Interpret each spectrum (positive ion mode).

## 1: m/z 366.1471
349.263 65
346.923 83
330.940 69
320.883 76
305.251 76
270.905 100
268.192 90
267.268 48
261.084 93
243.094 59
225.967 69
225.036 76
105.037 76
Tentative composition C20H20N3O4+. This scan alone may not settle the call. RT = 1.0 min

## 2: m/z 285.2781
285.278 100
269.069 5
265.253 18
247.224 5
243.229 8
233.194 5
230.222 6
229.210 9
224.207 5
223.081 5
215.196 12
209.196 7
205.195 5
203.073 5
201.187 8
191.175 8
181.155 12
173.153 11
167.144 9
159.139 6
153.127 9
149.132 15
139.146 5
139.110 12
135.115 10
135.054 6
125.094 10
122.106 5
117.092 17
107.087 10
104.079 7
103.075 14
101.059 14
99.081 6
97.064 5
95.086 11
Composition C18H37O2+; not identified further. RT = 1.4 min

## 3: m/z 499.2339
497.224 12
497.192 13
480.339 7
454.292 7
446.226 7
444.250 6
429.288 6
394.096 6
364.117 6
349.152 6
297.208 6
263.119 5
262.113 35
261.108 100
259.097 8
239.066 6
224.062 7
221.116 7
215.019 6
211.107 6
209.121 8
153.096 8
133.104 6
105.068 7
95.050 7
Tentative composition C26H36NaO8+. This scan alone may not settle the call. RT = 4.1 min.
Annotated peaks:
- 259.097 C15H15O4+
- 239.066 C13H12NaO3+
- 221.116 C13H17O3+
- 215.019 C8H7O7+
- 211.107 C13H16NaO+
- 95.050 C6H7O+

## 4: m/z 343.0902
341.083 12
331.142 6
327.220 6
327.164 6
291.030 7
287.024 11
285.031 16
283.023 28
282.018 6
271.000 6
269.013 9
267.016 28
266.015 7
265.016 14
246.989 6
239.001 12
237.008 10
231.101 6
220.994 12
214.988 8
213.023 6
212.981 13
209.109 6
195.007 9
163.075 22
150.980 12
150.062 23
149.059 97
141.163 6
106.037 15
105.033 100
Likely calcium adduct ion: CaC14H23O5S+. RT = 5.4 min

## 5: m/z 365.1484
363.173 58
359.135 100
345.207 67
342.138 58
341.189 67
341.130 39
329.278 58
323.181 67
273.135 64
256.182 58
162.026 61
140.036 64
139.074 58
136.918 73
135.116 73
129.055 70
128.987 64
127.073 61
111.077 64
Tentative composition C19H22N2NaO4+. This ion alone may not settle the call. RT = 5.6 min

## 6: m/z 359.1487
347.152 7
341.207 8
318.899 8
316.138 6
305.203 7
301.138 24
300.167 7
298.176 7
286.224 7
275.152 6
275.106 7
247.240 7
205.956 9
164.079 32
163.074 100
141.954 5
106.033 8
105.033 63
Tentative composition C20H23O6+. RT = 6.3 min.
Annotated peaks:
- 301.138 C18H21O4+
- 275.106 C19H15O2+
- 163.074 C10H11O2+
- 105.033 C7H5O+

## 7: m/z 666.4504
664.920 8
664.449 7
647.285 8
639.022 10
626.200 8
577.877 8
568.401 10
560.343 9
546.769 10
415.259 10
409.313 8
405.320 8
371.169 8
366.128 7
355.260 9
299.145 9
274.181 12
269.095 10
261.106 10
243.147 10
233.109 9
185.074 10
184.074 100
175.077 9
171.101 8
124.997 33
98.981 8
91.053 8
Tentative composition C37H65NO7P+. RT = 6.4 min.
Annotated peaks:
- 415.259 C22H40O5P+
- 274.181 C17H24NO2+
- 261.106 C8H22O7P+
- 171.101 C9H15O3+
- 124.997 C2H6O4P+
- 91.053 C7H7+

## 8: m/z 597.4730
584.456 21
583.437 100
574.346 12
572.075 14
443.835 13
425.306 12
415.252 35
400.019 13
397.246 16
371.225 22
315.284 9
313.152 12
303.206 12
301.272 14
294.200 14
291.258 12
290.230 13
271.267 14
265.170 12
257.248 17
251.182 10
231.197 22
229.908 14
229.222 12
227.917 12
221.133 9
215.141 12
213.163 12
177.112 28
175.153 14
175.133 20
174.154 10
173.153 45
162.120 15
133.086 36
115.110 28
Tentative composition C35H65O7+. Some main peaks are unassigned, so the spectrum may be mixed. RT = 6.6 min

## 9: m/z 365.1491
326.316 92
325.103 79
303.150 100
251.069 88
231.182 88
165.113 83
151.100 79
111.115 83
Tentative composition C19H22N2NaO4+. This ion alone may not settle the call. RT = 7.5 min

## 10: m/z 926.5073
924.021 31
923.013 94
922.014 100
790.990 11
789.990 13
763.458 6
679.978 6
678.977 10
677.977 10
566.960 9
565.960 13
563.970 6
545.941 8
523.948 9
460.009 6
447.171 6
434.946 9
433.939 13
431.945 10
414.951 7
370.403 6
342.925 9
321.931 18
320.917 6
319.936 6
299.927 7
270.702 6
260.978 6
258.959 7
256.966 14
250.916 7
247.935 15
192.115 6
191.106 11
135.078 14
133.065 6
Tentative composition C47H76NO17+. This scan alone may not settle the call. Some main peaks are unassigned, so the spectrum may be mixed. RT = 7.6 min

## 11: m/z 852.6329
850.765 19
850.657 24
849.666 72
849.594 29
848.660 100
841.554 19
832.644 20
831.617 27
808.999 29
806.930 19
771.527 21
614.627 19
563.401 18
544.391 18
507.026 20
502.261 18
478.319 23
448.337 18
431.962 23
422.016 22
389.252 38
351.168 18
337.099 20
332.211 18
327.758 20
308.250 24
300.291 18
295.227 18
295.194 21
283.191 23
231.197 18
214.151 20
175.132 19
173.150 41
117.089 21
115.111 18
Tentative composition C50H87NNaO8+. This ion alone may not settle the call. RT = 7.6 min

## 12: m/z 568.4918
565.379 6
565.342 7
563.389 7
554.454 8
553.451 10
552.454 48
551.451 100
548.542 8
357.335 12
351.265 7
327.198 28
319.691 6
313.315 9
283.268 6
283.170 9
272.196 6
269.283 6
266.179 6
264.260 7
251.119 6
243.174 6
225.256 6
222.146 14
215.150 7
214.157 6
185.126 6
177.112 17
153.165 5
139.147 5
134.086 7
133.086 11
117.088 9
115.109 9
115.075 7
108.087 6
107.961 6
Tentative composition C34H66NO5+. This ion alone may not settle the call. RT = 8.0 min

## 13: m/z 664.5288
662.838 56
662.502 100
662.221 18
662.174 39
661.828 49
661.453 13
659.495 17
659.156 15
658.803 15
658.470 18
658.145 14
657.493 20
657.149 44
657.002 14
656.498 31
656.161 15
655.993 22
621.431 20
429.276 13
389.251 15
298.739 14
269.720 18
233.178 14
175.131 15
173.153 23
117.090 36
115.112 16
Tentative composition C36H74NO9+. This scan alone may not settle the call. RT = 9.2 min

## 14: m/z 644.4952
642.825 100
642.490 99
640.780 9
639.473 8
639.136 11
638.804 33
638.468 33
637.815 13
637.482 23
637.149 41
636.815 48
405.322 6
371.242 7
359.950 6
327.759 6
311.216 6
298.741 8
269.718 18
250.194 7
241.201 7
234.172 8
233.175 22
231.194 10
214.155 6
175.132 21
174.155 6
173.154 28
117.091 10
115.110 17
Tentative composition C32H70NO11+. RT = 9.8 min

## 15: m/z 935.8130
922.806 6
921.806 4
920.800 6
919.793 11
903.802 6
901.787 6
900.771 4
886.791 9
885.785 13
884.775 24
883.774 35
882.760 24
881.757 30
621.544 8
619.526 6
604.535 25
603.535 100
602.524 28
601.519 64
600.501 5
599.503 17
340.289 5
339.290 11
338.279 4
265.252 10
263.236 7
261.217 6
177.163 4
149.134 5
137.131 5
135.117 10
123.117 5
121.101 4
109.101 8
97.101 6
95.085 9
Tentative composition C61H107O6+. This ion alone may not settle the call. RT = 9.9 min.
Annotated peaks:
- 885.785 C57H105O6+
- 883.774 C57H103O6+
- 881.757 C57H101O6+
- 621.544 C39H73O5+
- 619.526 C39H71O5+
- 603.535 C39H71O4+
- 601.519 C39H69O4+
- 599.503 C39H67O4+
- 339.290 C21H39O3+
- 265.252 C18H33O+
- 263.236 C18H31O+
- 261.217 C18H29O+
- 177.163 C13H21+
- 137.131 C10H17+
- 135.117 C10H15+
- 123.117 C9H15+
- 121.101 C9H13+
- 109.101 C8H13+
- 97.101 C7H13+
- 95.085 C7H11+

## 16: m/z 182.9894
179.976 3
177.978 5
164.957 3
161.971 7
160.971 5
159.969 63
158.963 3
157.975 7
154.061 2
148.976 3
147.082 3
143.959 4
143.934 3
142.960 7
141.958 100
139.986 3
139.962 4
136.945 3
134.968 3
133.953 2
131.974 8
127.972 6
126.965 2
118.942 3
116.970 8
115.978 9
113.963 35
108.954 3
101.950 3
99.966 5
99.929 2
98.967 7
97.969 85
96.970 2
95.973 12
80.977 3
Likely inorganic or metal-containing ion. RT = 10.0 min

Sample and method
Source: Homo sapiens
Acquired on: maXis
Study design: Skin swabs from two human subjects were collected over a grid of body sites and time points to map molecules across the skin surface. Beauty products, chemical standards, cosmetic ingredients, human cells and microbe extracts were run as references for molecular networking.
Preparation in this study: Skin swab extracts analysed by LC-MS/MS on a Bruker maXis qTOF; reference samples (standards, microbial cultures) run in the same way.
Material: skin swab
Project: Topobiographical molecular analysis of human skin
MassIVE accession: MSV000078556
